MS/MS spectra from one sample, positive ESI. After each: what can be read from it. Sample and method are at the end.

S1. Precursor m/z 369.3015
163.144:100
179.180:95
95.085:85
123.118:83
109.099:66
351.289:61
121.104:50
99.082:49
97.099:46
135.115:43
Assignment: Ion formula probably C22H41O4+. Observed at 9.1 min.
Peak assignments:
95.085 C7H11+
97.099 C7H13+
99.082 C6H11O+
179.180 C13H23+ (loss of C9H18O4)
351.289 C22H39O3+ (loss of H2O)

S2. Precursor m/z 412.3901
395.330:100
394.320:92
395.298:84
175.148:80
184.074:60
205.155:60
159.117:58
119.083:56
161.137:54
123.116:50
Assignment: No annotation. Observed at 9.1 min.

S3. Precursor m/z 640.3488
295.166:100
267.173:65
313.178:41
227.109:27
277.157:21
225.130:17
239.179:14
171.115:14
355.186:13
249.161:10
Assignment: Ranked ion formulas (unconfirmed): C33H54NO9S+ (score 0.13, explains 100%). Observed at 9.1 min.

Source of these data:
Source given for the study: eudicotyledons
Instrument: Maxis II q-TOF
Preparation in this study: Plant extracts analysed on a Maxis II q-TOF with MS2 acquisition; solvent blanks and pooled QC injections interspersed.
Study: Various plant parts
